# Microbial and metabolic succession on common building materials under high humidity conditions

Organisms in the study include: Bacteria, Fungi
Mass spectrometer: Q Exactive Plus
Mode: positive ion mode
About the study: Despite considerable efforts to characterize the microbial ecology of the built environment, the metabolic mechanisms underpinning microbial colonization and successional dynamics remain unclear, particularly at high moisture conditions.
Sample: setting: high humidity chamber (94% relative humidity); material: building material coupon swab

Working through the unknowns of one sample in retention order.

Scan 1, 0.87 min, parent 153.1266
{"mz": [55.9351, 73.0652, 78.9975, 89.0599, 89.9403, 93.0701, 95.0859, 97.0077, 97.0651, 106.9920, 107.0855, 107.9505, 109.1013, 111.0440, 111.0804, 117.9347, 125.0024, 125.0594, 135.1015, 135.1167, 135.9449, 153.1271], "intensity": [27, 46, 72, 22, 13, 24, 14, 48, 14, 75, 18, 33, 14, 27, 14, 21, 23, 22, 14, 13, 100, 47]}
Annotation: Ion C10H17O+, likely [M+H]+ of C10H16O; structure open. Much of the strong signal is not assigned to this ion.

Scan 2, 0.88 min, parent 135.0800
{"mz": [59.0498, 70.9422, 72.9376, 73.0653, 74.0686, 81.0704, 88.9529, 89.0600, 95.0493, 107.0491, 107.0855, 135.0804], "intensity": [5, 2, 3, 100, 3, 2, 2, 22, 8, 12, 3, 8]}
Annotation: The ion is C9H11O+.

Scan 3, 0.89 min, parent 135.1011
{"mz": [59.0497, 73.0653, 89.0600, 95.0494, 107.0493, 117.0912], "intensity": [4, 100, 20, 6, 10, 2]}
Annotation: Likely 2-(2-Ethoxyethoxy)ethanol, CCOCCOCCO (C6H14O3, [M+H]+).
Peaks:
73.0653: C4H9O+ (loss of C2H6O2)
89.0600: C4H9O2+ (loss of C2H6O)
Structure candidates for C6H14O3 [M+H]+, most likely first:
2-(2-Ethoxyethoxy)ethanol, CCOCCOCCO: 0.80
not listed: 0.20

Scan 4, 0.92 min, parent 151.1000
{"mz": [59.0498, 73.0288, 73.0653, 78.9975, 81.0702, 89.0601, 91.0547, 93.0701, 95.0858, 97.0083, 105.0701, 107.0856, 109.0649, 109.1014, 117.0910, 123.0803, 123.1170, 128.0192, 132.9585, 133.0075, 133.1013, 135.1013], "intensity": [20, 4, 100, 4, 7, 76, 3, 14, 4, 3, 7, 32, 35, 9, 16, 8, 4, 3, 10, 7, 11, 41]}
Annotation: Low-mass fragments fit 109.1014 C8H13+, 107.0856 C8H11+, 105.0701 C8H9+, 93.0701 C7H9+, 81.0702 C6H9+.

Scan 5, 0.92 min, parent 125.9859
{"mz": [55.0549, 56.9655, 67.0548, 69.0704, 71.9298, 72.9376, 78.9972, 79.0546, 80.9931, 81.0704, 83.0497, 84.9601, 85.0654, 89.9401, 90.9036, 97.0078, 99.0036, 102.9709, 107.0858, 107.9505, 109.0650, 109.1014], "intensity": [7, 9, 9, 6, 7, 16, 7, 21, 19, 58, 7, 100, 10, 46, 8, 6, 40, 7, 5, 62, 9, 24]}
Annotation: Likely inorganic or metal-containing ion. This scan alone may not settle the call.

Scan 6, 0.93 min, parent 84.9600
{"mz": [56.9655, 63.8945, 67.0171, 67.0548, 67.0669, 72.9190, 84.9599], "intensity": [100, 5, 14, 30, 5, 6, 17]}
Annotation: Losses from the precursor: CO to 56.9655.

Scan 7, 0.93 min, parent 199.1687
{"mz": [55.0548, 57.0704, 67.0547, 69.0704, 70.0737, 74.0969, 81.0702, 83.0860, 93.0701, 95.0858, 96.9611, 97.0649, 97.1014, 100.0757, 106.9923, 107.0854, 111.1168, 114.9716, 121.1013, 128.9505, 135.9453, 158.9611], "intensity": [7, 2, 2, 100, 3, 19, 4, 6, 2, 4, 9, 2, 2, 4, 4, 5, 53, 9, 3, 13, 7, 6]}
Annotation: Ion C12H23O2+, likely [M+H]+ of C12H22O2; structure open.
Peaks:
55.0548: C4H7+
69.0704: C5H9+
81.0702: C6H9+
83.0860: C6H11+
95.0858: C7H11+
107.0854: C8H11+ (loss of C4H12O2)
111.1168: C8H15+ (loss of C4H8O2)

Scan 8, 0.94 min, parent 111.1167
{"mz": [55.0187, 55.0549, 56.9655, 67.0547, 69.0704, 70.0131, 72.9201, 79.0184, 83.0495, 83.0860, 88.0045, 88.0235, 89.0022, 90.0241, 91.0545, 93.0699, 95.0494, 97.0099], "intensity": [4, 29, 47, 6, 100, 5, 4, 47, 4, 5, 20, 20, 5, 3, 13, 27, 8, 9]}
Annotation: The ion is C8H15+. This scan alone may not settle the call.

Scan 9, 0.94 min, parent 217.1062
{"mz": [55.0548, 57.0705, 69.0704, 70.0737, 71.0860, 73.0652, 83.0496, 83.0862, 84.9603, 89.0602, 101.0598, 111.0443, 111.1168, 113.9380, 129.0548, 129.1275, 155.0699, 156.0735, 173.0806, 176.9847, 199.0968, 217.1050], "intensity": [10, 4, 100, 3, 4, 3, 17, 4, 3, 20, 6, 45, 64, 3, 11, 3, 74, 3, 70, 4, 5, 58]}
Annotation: Ion C10H17O5+, likely [M+H]+ of C10H16O5; structure open.
Peaks:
55.0548: C4H7+
57.0705: C4H9+
69.0704: C5H9+
71.0860: C5H11+
83.0496: C5H7O+
89.0602: C4H9O2+
101.0598: C5H9O2+
111.0443: C6H7O2+
111.1168: C8H15+
129.0548: C6H9O3+ (loss of C4H8O2)
155.0699: C8H11O3+ (loss of C2H6O2)
173.0806: C8H13O4+ (loss of C2H4O)
199.0968: C10H15O4+ (loss of H2O)
217.1050: precursor
Structure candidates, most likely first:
Lactone G (AA-DEG), O=C1CCCCC(=O)OCCOCCO1 as [M+H]+: 0.30
bis(2-hydroxyethyl) hexanedioate, O=C(CCCCC(=O)OCCO)OCCO as [M+H-H2O]+: 0.10
6-[2-(2-hydroxyethoxy)ethoxy]-6-oxohexanoic acid, O=C(O)CCCCC(=O)OCCOCCO as [M+H-H2O]+: 0.03
not listed: 0.57

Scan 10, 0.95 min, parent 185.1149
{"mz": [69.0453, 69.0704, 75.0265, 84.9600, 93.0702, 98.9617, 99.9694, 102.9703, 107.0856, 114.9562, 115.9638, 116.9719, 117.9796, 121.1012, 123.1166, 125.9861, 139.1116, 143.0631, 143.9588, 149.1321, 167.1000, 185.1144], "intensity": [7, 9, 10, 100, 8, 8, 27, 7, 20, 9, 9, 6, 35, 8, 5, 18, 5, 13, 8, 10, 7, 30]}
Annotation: The ion is C10H17O3+. Another ion of the same compound would help confirm this. Much of the strong signal is not assigned to this ion.

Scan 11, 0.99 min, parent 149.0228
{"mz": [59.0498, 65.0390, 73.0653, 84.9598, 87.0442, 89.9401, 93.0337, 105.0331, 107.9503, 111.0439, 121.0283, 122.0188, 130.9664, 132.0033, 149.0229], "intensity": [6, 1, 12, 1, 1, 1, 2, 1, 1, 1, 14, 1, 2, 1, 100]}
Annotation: The ion is C8H5O3+. This scan alone may not settle the call.

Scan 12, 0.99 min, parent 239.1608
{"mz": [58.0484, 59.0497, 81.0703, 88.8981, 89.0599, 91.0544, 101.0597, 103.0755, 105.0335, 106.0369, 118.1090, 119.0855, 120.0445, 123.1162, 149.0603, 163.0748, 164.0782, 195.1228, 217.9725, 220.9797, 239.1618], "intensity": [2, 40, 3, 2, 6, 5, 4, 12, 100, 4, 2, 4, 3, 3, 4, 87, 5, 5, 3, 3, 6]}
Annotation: Best ion formula, uncertain: C12H24NaO3+. Another ion of the same compound would help confirm this.

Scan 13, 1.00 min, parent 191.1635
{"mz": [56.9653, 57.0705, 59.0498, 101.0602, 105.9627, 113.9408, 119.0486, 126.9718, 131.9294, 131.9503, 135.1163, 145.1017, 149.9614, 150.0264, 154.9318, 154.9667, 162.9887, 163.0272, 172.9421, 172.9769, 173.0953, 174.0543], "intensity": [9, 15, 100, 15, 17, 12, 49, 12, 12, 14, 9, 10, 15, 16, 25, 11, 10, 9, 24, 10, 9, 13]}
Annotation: Best ion formula, uncertain: C10H23O3+. Much of the strong signal is not assigned to this ion.

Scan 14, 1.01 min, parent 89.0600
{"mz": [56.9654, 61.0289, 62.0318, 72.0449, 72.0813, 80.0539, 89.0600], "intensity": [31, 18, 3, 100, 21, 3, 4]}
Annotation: Best ion formula, uncertain: C4H9O2+. This scan alone may not settle the call. Much of the strong signal is not assigned to this ion.

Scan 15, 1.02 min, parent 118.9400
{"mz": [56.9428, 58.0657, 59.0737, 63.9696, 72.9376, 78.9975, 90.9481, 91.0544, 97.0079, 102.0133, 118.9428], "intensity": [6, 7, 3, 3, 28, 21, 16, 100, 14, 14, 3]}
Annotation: Unassigned.

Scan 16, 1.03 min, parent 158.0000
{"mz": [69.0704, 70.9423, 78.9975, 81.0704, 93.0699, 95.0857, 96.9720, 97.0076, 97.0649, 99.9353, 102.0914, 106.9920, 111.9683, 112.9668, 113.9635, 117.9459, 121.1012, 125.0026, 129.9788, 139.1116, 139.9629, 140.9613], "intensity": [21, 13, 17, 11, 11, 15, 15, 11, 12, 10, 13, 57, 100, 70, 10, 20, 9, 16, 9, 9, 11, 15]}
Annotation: No confident match or formula.

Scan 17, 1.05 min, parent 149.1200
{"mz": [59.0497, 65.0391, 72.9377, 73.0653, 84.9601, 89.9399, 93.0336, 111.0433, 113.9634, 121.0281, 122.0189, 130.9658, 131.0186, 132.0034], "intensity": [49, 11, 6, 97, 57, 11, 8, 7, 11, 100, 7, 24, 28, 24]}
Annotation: No annotation.

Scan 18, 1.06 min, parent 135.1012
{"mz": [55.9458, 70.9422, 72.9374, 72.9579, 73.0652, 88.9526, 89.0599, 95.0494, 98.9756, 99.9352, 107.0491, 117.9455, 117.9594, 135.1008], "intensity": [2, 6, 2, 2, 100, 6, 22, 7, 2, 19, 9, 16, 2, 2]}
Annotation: Likely 2-(2-Ethoxyethoxy)ethanol, CCOCCOCCO (C6H14O3, [M+H]+).
Peaks:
73.0652: C4H9O+ (loss of C2H6O2)
89.0599: C4H9O2+ (loss of C2H6O)
135.1008: precursor
Structure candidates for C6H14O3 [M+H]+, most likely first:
2-(2-Ethoxyethoxy)ethanol, CCOCCOCCO: 0.78
not listed: 0.22

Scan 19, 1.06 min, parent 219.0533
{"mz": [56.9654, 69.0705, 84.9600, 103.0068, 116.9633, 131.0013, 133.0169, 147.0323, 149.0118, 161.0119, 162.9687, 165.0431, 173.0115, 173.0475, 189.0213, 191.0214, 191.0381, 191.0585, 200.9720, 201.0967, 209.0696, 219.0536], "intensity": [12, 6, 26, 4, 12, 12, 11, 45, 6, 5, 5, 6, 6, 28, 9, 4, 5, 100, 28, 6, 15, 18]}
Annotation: Likely calcium adduct ion: CaC8H14NO2Na+.

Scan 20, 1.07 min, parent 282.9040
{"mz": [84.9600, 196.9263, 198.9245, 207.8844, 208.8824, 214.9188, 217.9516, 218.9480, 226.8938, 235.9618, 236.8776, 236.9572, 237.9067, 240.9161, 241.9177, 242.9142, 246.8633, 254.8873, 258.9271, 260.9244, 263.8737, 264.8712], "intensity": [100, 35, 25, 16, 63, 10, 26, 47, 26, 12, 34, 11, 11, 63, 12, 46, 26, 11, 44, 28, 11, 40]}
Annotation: Likely inorganic or metal-containing ion.

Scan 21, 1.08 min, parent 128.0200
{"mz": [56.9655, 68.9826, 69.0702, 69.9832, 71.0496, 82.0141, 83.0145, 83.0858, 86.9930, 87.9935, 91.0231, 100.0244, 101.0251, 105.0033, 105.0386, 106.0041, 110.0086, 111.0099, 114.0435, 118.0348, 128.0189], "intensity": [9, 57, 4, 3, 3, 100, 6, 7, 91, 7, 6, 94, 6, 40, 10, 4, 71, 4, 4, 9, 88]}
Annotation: Likely magnesium adduct ion: MgC3H6NO3+.

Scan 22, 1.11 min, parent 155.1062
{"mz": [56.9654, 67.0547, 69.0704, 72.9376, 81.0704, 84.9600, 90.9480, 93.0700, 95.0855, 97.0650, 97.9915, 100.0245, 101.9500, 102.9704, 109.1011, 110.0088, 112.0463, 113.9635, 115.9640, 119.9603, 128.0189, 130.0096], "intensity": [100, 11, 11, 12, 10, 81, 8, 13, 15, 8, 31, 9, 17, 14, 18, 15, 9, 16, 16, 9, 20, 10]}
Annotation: Ion C9H15O2+, likely [M+H]+ of C9H14O2; structure open. Much of the strong signal is not assigned to this ion.
